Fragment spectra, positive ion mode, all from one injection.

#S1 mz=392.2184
mz=70.0654 int=13 <C4H8N+>; mz=72.0811 int=100 <C4H10N+>; mz=84.0810 int=31 <C5H10N+>; mz=86.0968 int=12 <C5H12N+>; mz=95.0494 int=8 <C6H7O+>; mz=112.0763 int=10 <C6H10NO+>; mz=120.0806 int=12 <C8H10N+>; mz=127.0865 int=9 <C6H11N2O+>; mz=136.0755 int=21 <C8H10NO+>; mz=149.0239 int=33 <C8H5O3+>; mz=165.0559 int=9; mz=166.1235 int=24 <C10H16NO+>; mz=171.8732 int=7; mz=182.0816 int=12 <C9H12NO3+>; mz=183.1500 int=25 <C10H19N2O+>; mz=186.0500 int=7 <C6H8N3O4+>; mz=189.0906 int=9 <C12H13O2+>; mz=211.1445 int=41 <C11H19N2O2+>; mz=248.1280 int=26 <C14H18NO3+>; mz=265.1539 int=39 <C14H21N2O3+>; mz=364.2240 int=11 <C19H30N3O4+ (loss of CO)>; mz=392.2160 int=12 <C20H30N3O5+ precursor>
Call: C20H30N3O5+; most likely C20H29N3O5 as [M+H]+. No structure assigned. Retention 170 s.

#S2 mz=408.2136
mz=70.0654 int=9 <C4H8N+>; mz=84.0810 int=14 <C5H10N+>; mz=86.0965 int=100 <C5H12N+>; mz=102.0552 int=6 <C4H8NO2+>; mz=120.0809 int=84 <C8H10N+>; mz=129.0660 int=13 <C5H9N2O2+>; mz=132.1020 int=27 <C6H14NO2+>; mz=166.0862 int=49 <C9H12NO2+>; mz=183.0525 int=6; mz=197.1285 int=24 <C10H17N2O2+>; mz=215.1395 int=45 <C10H19N2O3+>; mz=231.1132 int=26 <C13H15N2O2+>; mz=249.1238 int=11 <C13H17N2O3+>; mz=252.8484 int=7
Call: [M+H]+ of C20H29N3O6; a weak lead is Glu-Ile-Phe, CCC(C)C(NC(=O)C(N)CCC(=O)O)C(=O)NC(Cc1ccccc1)C(=O)O or something close to it. Retention 171 s.
Chance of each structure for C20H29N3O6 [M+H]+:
Glu-Phe-Ile, CCC(C)C(NC(=O)C(Cc1ccccc1)NC(=O)C(N)CCC(=O)O)C(=O)O 10%
Glu-Ile-Phe, CCC(C)C(NC(=O)C(N)CCC(=O)O)C(=O)NC(Cc1ccccc1)C(=O)O 7%
something else 83%

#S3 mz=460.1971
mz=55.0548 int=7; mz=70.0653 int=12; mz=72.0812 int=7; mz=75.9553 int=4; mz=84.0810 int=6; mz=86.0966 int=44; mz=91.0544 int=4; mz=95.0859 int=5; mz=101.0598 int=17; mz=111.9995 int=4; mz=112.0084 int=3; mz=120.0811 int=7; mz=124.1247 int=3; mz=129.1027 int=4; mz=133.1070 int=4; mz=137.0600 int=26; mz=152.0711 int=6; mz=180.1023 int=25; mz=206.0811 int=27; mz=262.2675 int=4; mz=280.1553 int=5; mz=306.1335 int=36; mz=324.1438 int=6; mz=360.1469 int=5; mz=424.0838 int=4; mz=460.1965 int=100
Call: Formula candidates: C24H30NO8+ 0.65. Under C24H30NO8+: fragments: 324.1438 C16H22NO6+, 306.1335 C16H20NO5+, 280.1553 C15H22NO4+, 206.0811 C11H12NO3+, 180.1023 C10H14NO2+, 152.0711 C8H10NO2+, 137.0600 C8H9O2+, 101.0598 C5H9O2+, 95.0859 C7H11+, 91.0544 C7H7+, 55.0548 C4H7+. Retention 179 s.

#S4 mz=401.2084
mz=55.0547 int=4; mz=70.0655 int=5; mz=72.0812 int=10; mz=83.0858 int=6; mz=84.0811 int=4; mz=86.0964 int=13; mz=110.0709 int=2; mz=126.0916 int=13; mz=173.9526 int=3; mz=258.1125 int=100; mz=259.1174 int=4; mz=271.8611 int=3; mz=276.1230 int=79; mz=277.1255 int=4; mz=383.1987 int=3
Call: Formula candidates: C22H29N2O5+ 0.34. By mass alone: 126.0916 C7H12NO+, 86.0964 C5H12N+, 83.0858 C6H11+, 72.0812 C4H10N+. Retention 180 s.

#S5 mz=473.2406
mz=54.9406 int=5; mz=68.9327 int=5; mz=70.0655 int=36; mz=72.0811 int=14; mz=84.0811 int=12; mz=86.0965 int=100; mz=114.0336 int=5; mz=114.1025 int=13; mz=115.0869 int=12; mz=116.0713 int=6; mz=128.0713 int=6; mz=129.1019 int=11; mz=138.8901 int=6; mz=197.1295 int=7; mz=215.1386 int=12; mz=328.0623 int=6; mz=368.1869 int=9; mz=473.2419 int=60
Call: By mass alone: 128.0713 C6H10NO2+, 116.0713 C5H10NO2+, 115.0869 C5H11N2O+, 114.1025 C5H12N3+, 86.0965 C5H12N+, 84.0811 C5H10N+, 72.0811 C4H10N+, 70.0655 C4H8N+. Retention 173 s.

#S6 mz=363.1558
mz=84.0811 int=3; mz=86.0966 int=7 <C5H12N+>; mz=120.0809 int=4 <C8H10N+>; mz=124.0761 int=4; mz=136.0755 int=3; mz=152.0709 int=43 <C8H10NO2+>; mz=166.0865 int=36 <C9H12NO2+>; mz=168.0656 int=6 <C8H10NO3+>; mz=187.8415 int=2; mz=194.0814 int=100 <C10H12NO3+>; mz=195.0854 int=8; mz=238.0401 int=7; mz=256.0489 int=3; mz=263.1390 int=9 <C14H19N2O3+>; mz=275.1386 int=11 <C15H19N2O3+ (loss of C3H4O3)>; mz=301.9616 int=2; mz=303.1342 int=8 <C16H19N2O4+ (loss of C2H4O2)>; mz=317.1485 int=3; mz=335.1610 int=2; mz=345.1453 int=8 <C18H21N2O5+ (loss of H2O)>; mz=363.1576 int=4 <C18H23N2O6+ precursor>
Call: Ion formula probably C18H23N2O6+. Retention 172 s.

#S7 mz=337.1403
mz=55.0547 int=2; mz=57.9512 int=2; mz=72.0810 int=2; mz=84.0446 int=12 <C4H6NO+>; mz=84.0810 int=5 <C5H10N+>; mz=86.0966 int=10 <C5H12N+>; mz=114.0550 int=34 <C5H8NO2+>; mz=118.8975 int=2; mz=120.0809 int=2; mz=123.1161 int=3; mz=139.1782 int=2; mz=142.0501 int=100 <C6H8NO3+>; mz=150.1641 int=2; mz=170.0452 int=20 <C7H8NO4+>; mz=180.1017 int=4; mz=282.1586 int=2; mz=304.1790 int=3; mz=314.3817 int=2; mz=337.1355 int=4
Call: Ion formula probably C16H21N2O6+. Retention 174 s.

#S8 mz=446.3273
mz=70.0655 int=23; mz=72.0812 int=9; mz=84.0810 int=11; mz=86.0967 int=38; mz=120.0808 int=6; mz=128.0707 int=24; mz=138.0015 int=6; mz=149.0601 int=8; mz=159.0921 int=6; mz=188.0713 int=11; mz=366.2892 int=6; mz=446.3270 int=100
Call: Formula candidates: C24H48NO4S+ 0.12. By mass alone: 159.0921 C10H11N2+, 120.0808 C8H10N+, 86.0967 C5H12N+, 84.0810 C5H10N+, 72.0812 C4H10N+, 70.0655 C4H8N+. Retention 179 s.

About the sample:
Source: Homo sapiens
MS platform: Q Exactive
Material: feces
Method: C18 RP-UHPLC Q Exactive positive
Project: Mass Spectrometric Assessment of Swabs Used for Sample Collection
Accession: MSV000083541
